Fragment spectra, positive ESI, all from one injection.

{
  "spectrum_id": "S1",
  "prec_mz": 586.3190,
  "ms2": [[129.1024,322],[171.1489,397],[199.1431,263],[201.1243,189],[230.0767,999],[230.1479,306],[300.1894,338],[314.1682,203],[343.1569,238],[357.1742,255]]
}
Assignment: Ion formula probably C30H44N5O7+. A better scan would help confirm this. Estimated probability 0.63. Retention 3.6 min.
Peak formulas, by exact mass: m/z 129.1024 C6H13N2O+; m/z 171.1489 C9H19N2O+; m/z 201.1243 C9H17N2O3+; m/z 230.0767 C8H12N3O5+; m/z 314.1682 C9H24N5O7+

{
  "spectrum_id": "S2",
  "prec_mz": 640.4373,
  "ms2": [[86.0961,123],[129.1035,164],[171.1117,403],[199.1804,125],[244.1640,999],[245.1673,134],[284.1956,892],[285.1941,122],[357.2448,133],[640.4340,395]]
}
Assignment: Likely formula C31H57N7O7 ([M+H]+, ion C31H58N7O7+). Estimated probability 0.86. Retention 3.4 min.
Peak formulas, by exact mass: m/z 86.0961 C5H12N+; m/z 199.1804 C11H23N2O+; m/z 357.2448 C12H33N6O6+; m/z 640.4340 precursor

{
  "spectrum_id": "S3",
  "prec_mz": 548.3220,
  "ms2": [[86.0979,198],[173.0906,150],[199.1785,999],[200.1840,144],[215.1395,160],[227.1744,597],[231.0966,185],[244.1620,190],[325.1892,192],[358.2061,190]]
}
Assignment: Ion formula probably C27H50NO8S+. The call may need more than this one scan. Much of the strong signal is not assigned to this ion. Retention 3.5 min.

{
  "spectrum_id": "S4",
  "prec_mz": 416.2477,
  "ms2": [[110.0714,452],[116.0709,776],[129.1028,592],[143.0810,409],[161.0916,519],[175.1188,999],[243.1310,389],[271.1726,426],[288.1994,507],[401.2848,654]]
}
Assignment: By mass alone: 161.0916 C6H13N2O3+, 143.0810 C6H11N2O2+, 129.1028 C6H13N2O+, 116.0709 C5H10NO2+, 110.0714 C5H8N3+. Retention 3.6 min.

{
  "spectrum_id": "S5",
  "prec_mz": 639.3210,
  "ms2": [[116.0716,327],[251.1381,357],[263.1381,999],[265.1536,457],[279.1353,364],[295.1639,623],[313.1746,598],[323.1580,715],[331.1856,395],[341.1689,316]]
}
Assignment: Ion formula probably C30H47N4O11+. Estimated probability 0.64. Retention 3.6 min.
Peak formulas, by exact mass: m/z 251.1381 C13H19N2O3+; m/z 263.1381 C14H19N2O3+; m/z 265.1536 C14H21N2O3+; m/z 279.1353 C14H19N2O4+; m/z 295.1639 C15H23N2O4+; m/z 313.1746 C15H25N2O5+; m/z 331.1856 C15H27N2O6+; m/z 341.1689 C16H25N2O6+
Chance of each structure for C30H46N4O11 [M+H]+: CC(C)CC(NC(=O)C(NCC(=O)C(O)C(O)C(O)CO)C(C)O)C(=O)NC(Cc1ccccc1)C(=O)N1CCCC1C(=O)O (in silico) (14%); none of these (86%)

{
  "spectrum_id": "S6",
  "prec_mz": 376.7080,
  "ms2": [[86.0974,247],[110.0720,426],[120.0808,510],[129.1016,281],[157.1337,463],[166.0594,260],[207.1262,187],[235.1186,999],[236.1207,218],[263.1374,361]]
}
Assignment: By mass alone: 157.1337 C8H17N2O+, 120.0808 C8H10N+. Retention 3.7 min.

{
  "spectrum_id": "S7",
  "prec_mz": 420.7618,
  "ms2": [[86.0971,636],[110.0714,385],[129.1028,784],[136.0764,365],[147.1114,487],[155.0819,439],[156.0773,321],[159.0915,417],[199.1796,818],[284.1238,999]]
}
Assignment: By mass alone: 159.0915 C10H11N2+, 136.0764 C8H10NO+, 129.1028 C6H13N2O+, 86.0971 C5H12N+. Retention 3.5 min.

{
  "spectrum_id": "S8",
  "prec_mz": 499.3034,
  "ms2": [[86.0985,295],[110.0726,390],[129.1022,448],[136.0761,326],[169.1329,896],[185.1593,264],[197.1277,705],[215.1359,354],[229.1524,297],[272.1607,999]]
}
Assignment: By mass alone: 136.0761 C8H10NO+, 129.1022 C6H13N2O+. Retention 3.6 min.

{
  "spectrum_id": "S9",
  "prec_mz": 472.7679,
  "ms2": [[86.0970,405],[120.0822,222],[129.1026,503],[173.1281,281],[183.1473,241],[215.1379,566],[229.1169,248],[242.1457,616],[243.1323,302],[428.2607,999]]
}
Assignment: By mass alone: 129.1026 C6H13N2O+, 86.0970 C5H12N+. Retention 3.7 min.

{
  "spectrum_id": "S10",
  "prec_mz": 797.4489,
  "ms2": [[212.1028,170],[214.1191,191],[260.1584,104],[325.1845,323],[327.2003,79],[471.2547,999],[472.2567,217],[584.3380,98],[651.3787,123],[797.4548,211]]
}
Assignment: Ion formula probably C35H61N10O11+. Estimated probability 0.75. Retention 3.6 min.
Peak formulas, by exact mass: m/z 212.1028 C9H14N3O3+; m/z 214.1191 C9H16N3O3+; m/z 651.3787 C25H51N10O10+; m/z 797.4548 precursor

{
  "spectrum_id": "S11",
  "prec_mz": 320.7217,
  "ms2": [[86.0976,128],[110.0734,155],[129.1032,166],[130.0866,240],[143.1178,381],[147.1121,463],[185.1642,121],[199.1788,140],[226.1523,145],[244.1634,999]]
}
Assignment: Unassigned. Retention 3.4 min.

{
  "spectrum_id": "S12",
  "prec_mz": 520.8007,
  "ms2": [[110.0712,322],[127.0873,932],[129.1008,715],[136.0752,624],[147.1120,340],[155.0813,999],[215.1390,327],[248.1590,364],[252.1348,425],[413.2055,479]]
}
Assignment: By mass alone: 147.1120 C6H15N2O2+, 127.0873 C6H11N2O+, 110.0712 C5H8N3+. Retention 3.6 min.

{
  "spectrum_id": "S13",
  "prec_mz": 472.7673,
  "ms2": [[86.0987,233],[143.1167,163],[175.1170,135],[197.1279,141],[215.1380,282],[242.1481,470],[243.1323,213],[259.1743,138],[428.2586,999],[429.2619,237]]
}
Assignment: No confident match or formula. Retention 3.7 min.

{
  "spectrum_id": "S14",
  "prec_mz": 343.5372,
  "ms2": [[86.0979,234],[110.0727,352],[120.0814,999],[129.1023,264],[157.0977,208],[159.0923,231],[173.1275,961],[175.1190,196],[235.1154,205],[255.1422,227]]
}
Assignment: By mass alone: 129.1023 C6H13N2O+, 120.0814 C8H10N+. Retention 3.7 min.

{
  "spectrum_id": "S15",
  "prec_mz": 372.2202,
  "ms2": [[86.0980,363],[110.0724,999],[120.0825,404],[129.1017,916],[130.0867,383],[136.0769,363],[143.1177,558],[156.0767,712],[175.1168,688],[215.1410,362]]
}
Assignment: By mass alone: 156.0767 C6H10N3O2+, 130.0867 C6H12NO2+. Retention 3.3 min.

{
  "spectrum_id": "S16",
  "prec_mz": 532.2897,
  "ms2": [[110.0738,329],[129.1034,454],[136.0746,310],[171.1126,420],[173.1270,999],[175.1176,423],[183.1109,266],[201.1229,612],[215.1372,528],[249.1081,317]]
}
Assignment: Unknown. Retention 3.2 min.

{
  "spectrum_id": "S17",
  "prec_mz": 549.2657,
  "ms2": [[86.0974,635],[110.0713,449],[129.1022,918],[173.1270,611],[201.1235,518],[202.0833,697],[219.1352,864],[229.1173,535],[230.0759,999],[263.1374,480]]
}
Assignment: By mass alone: 129.1022 C6H13N2O+, 110.0713 C5H8N3+. Retention 3.7 min.

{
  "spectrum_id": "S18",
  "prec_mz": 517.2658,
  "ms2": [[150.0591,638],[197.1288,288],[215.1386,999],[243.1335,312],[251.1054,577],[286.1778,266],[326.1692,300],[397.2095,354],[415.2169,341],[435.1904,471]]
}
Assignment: Unknown. Retention 3.7 min.

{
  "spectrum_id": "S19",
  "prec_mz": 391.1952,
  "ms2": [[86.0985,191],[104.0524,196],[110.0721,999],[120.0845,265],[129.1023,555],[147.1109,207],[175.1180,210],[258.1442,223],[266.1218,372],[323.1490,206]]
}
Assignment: By mass alone: 129.1023 C6H13N2O+. Retention 3.5 min.

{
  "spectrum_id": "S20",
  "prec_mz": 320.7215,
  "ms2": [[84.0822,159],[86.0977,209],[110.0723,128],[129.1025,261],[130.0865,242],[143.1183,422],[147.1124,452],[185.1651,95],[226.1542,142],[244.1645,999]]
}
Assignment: No annotation. Retention 3.4 min.

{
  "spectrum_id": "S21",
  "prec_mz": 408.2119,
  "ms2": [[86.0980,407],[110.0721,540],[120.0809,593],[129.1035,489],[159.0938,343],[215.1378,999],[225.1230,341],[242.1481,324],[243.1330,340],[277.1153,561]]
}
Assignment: Likely formula C20H29N3O6 ([M+H]+, ion C20H30N3O6+). Retention 3.6 min.

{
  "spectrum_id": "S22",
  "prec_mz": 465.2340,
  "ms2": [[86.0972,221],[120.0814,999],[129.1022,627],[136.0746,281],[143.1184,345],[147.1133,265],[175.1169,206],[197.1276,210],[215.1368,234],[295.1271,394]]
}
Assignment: Likely formula C22H32N4O7 ([M+H]+, ion C22H33N4O7+). A better scan would help confirm this. Estimated probability 0.75. Retention 3.7 min.
Peak formulas, by exact mass: m/z 86.0972 C5H12N+; m/z 120.0814 C8H10N+; m/z 129.1022 C6H13N2O+; m/z 136.0746 C6H8N4+•; m/z 143.1184 C7H15N2O+; m/z 147.1133 C6H15N2O2+; m/z 197.1276 C10H17N2O2+
Chance of each structure for C22H32N4O7 [M+H]+: CC(C)CC(NC(=O)CN)C(=O)NC(Cc1ccccc1)C(=O)NC(CCC(=O)O)C(=O)O (in silico) (12%); CCC(C)C(NC(=O)CN)C(=O)NC(Cc1ccccc1)C(=O)NC(CCC(=O)O)C(=O)O (in silico) (3%); none of these (85%)

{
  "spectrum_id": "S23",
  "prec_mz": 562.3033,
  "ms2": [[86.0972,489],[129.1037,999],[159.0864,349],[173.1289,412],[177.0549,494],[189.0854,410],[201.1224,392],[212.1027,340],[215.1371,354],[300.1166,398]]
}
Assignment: Ion formula probably C24H44N5O10+. A better scan would help confirm this. Estimated probability 0.67. Retention 3.5 min.
Peak formulas, by exact mass: m/z 86.0972 C5H12N+; m/z 173.1289 C8H17N2O2+; m/z 177.0549 C10H9O3+; m/z 212.1027 C9H14N3O3+

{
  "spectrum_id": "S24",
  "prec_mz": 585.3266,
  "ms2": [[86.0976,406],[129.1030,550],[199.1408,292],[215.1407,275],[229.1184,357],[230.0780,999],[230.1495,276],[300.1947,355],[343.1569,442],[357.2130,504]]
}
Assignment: By mass alone: 129.1030 C6H13N2O+. Retention 3.6 min.

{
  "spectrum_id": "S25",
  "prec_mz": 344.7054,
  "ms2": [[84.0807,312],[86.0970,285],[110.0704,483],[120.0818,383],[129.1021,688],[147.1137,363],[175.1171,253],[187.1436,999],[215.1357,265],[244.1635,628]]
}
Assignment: By mass alone: 86.0970 C5H12N+, 84.0807 C5H10N+. Retention 3.4 min.

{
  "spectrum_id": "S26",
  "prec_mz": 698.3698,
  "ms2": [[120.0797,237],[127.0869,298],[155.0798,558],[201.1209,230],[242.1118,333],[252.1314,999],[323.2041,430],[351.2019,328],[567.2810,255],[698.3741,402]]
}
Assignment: Ion formula probably C31H52N7O11+. A better scan would help confirm this. Estimated probability 0.74. Retention 3.4 min.
Peak formulas, by exact mass: m/z 127.0869 C6H11N2O+; m/z 155.0798 C5H9N5O+•; m/z 323.2041 C11H27N6O5+; m/z 698.3741 precursor

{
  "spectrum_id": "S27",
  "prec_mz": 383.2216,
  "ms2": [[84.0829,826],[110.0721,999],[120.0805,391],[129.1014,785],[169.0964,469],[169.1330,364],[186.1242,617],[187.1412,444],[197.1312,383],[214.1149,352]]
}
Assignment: By mass alone: 120.0805 C8H10N+. Retention 3.6 min.

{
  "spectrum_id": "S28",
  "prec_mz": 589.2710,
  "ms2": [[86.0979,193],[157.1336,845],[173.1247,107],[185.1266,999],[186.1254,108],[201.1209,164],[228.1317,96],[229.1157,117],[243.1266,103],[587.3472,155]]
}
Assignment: By mass alone: 157.1336 C8H17N2O+. Retention 3.4 min.

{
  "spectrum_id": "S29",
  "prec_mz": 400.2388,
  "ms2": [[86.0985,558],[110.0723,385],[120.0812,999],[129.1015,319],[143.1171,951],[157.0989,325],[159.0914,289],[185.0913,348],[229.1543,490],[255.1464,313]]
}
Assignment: By mass alone: 159.0914 C10H11N2+, 120.0812 C8H10N+. Retention 3.7 min.

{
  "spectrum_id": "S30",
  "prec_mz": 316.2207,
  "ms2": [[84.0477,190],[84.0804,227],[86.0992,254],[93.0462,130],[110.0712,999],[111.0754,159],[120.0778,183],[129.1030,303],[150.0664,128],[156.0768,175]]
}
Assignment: Ion formula probably C15H30N3O4+. A better scan would help confirm this. Estimated probability 0.75. Retention 3.4 min.
Peak formulas, by exact mass: m/z 84.0804 C5H10N+; m/z 110.0712 C5H8N3+; m/z 129.1030 C6H13N2O+; m/z 150.0664 C7H8N3O+; m/z 156.0768 C6H10N3O2+

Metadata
Sample origin: Mus musculus
Mass spectrometer: maXis 4G
Material: jejunum
Extract: methanol-water (7:3)
Treatment: vehicle
Data set: Bile acids gavage experiment
